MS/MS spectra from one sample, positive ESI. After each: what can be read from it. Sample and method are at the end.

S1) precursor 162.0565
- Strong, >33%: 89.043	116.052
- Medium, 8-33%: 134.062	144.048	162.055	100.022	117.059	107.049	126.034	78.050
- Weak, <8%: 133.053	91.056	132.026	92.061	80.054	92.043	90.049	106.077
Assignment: Best ion formula, uncertain: C6H12NO2S+. This spectrum alone may not be enough to confirm it. Retention time: 169 s.

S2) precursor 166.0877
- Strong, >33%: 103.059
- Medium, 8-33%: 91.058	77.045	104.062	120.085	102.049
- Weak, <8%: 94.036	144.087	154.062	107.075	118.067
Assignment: Best ion formula, uncertain: C9H12NO2+. Much of the strong signal is not assigned to this ion. Retention time: 62 s.

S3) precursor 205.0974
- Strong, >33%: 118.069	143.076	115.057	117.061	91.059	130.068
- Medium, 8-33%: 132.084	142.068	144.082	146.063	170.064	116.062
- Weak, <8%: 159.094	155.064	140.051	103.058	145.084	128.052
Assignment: Best ion formula, uncertain: C11H13N2O2+. This scan alone may not settle the call. Much of the strong signal is not assigned to this ion. Retention time: 138 s.

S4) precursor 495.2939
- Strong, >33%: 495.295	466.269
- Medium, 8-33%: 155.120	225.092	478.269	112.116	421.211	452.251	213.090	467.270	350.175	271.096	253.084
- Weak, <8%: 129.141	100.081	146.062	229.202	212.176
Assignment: Likely formula C28H38N4O4 ([M+H]+, ion C28H39N4O4+). Retention time: 189 s.
Candidates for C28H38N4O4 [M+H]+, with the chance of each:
- O=C1CC2NCCCNCCCCN(CCCN1)C(=O)CCc1ccc(O)c(c1)Oc1ccc2cc1 (in silico) (0.17)
- not listed (0.83)

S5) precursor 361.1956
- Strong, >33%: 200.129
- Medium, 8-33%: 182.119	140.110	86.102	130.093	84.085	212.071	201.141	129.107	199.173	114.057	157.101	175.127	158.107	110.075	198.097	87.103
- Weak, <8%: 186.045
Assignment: The ion is C16H29N2O7+. This scan alone may not settle the call. Retention time: 160 s.

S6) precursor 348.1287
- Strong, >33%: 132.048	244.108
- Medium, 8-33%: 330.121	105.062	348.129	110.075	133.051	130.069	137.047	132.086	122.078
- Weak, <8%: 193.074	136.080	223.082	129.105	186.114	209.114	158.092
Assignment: Best ion formula, uncertain: C15H18N5O5+. Another ion of the same compound would help confirm this. Much of the strong signal is not assigned to this ion. Retention time: 181 s.

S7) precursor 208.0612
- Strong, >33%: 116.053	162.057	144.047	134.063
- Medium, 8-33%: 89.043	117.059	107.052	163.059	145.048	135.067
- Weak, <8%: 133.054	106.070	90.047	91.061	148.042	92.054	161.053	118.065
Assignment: Best ion formula, uncertain: C7H14NO4S+. This scan alone may not settle the call. Retention time: 166 s.

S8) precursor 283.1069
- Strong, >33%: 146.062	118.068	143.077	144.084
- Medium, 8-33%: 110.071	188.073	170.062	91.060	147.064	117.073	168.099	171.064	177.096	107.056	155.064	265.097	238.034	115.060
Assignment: Assigned ions: 265.097 C16H13N2O2+, 170.062 C11H8NO+. Best ion formula, uncertain: C16H15N2O3+. Much of the strong signal is not assigned to this ion. Retention time: 187 s.

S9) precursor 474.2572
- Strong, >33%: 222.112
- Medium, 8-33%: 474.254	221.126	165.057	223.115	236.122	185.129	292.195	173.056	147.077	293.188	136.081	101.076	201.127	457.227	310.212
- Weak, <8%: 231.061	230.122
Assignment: Tentatively Di-dihydrocaffeoyl spermidine, O=C(CCc1ccc(O)c(O)c1)NCCCCNCCCNC(=O)CCc1ccc(O)c(O)c1 or a related isomer (C25H35N3O6, [M+H]+). Retention time: 186 s.
Candidates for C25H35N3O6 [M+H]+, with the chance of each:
- Di-dihydrocaffeoyl spermidine, O=C(CCc1ccc(O)c(O)c1)NCCCCNCCCNC(=O)CCc1ccc(O)c(O)c1 (0.20)
- NCCCN(CCCCNC(=O)CCc1ccc(O)c(O)c1)C(=O)CCc1ccc(O)c(O)c1 (0.05)
- not listed (0.75)

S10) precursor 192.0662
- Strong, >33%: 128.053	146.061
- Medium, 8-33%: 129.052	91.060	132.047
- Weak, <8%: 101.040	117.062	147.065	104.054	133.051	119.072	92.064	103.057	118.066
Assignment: Best ion formula, uncertain: C10H10NO3+. This scan alone may not settle the call. Much of the strong signal is not assigned to this ion. Retention time: 187 s.

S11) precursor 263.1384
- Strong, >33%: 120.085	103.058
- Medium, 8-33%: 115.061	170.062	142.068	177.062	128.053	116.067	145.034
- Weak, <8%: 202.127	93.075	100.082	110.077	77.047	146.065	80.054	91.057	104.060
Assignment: Likely formula C14H18N2O3 ([M+H]+, ion C14H19N2O3+). Much of the strong signal is not assigned to this ion. Retention time: 173 s.

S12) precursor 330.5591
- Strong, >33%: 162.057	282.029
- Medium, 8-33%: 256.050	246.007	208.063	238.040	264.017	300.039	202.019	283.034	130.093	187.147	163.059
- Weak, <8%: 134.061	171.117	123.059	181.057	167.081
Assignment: Unassigned. Retention time: 169 s.

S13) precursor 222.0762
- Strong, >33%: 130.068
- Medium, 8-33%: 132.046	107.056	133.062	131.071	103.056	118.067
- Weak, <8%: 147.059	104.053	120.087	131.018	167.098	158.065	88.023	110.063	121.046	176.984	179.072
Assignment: Best ion formula, uncertain: C11H12NO4+. This scan alone may not settle the call. Much of the strong signal is not assigned to this ion. Retention time: 185 s.

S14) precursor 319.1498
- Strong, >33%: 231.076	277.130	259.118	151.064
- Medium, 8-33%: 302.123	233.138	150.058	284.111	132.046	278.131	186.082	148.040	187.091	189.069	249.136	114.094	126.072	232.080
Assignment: Assigned ions: 302.123 C14H16N5O3+, 277.130 C13H17N4O3+, 259.118 C13H15N4O2+, 231.076 C12H11N2O3+. Likely formula C14H18N6O3 ([M+H]+, ion C14H19N6O3+). Retention time: 175 s.

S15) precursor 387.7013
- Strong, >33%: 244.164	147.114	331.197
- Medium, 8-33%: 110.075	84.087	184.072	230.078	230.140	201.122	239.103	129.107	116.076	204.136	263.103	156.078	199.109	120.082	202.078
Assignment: Fragments with one fitting formula: 120.082 C8H10N+. Retention time: 153 s.

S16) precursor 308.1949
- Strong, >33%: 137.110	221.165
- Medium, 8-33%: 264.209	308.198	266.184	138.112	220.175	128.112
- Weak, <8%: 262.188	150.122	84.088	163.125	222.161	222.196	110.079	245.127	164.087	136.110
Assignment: Best ion formula, uncertain: C16H26N3O3+. This scan alone may not settle the call. Much of the strong signal is not assigned to this ion. Retention time: 146 s.

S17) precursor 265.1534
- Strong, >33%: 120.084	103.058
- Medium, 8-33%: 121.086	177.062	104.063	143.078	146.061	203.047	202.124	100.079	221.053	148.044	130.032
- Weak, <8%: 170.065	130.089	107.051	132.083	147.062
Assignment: Likely formula C14H20N2O3 ([M+H]+, ion C14H21N2O3+). Much of the strong signal is not assigned to this ion. Retention time: 174 s.

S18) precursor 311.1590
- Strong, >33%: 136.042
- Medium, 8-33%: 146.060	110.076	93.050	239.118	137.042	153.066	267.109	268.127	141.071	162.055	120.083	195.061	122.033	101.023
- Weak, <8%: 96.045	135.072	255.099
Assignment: Fragments with one fitting formula: 141.071 C11H9+, 101.023 C4H5O3+, 96.045 C5H6NO+. Retention time: 187 s.

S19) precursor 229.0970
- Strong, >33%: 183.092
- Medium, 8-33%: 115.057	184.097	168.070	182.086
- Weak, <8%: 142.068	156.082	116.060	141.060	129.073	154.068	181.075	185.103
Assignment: Likely formula C13H12N2O2 ([M+H]+, ion C13H13N2O2+). This scan alone may not settle the call. Retention time: 185 s.
Candidates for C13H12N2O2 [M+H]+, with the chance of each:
- CC1=NC(C(=O)O)Cc2c1[nH]c1ccccc21 (0.32)
- CC1=NCC(C(=O)O)c2c1[nH]c1ccccc21 (0.04)
- not listed (0.64)

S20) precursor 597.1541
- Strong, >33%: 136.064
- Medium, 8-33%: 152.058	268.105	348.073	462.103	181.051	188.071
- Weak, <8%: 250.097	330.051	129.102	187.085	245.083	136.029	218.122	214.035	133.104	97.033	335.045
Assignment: Best ion formula, uncertain: C20H26N10O10P+. Retention time: 138 s.
Candidates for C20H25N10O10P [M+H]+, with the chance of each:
- Nc1ncnc2c1ncn2C1OC(COP(=O)(O)OC2C(O)C(CO)OC2n2cnc3c(N)ncnc32)C(O)C1O (0.22)
- Nc1ncnc2c1ncn2C1OC(COP(=O)(O)OC2C(CO)OC(n3cnc4c(N)ncnc43)C2O)C(O)C1O (0.18)
- Nc1ncnc2c1ncn2C1OC(CO)C(OP(=O)(O)OC2C(CO)OC(n3cnc4c(N)ncnc43)C2O)C1O (0.05)
- not listed (0.55)

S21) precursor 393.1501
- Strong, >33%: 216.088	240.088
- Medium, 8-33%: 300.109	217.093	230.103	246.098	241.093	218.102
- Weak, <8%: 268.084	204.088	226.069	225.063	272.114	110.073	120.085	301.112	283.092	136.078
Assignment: Tentatively COC(=O)NC(C(=O)OC)C(O)Cc1c(C)nc2n(C)c3nc[nH]c3c(=O)n12 (C16H20N6O6, [M+H]+). Likely class: Carboxylic acids and derivatives. Retention time: 184 s.
Candidates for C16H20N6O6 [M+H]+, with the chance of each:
- COC(=O)NC(C(=O)OC)C(O)Cc1c(C)nc2n(C)c3nc[nH]c3c(=O)n12 (0.63)
- COC(=O)NC(CC(O)c1c(C)nc2n(C)c3nc[nH]c3c(=O)n12)C(=O)OC (in silico) (0.03)
- not listed (0.34)

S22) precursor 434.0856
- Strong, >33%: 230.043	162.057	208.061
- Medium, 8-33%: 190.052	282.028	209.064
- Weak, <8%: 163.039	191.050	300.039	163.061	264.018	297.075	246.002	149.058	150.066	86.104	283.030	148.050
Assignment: Formula candidates: C15H20N3O10S+ (98% of fragment height). Retention time: 169 s.

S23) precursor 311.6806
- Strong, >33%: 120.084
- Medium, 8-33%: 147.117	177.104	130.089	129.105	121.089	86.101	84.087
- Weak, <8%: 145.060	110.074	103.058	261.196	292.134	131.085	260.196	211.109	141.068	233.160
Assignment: Unassigned. Retention time: 183 s.

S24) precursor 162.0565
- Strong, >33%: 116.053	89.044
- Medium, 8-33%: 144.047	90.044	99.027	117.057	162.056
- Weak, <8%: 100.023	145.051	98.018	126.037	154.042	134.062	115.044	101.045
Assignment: Best ion formula, uncertain: C6H12NO2S+. This spectrum alone may not be enough to confirm it. Retention time: 190 s.

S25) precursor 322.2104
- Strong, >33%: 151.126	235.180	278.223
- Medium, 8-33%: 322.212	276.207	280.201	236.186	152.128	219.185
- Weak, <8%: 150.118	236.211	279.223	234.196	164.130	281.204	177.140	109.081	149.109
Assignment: Neutral losses: C2H2O to 280.201, CO2 to 278.223, CH2O2 to 276.207. Retention time: 167 s.

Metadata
Species: Mus musculus
Mass spectrometer: maXis 4G
Study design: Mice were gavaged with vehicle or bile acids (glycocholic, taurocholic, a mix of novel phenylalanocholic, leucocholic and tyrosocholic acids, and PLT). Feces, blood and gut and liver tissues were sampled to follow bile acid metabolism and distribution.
This injection: extract: methanol-water (7:3); treatment: PLT bile acid gavage; material: feces
Dataset: Bile acids gavage experiment
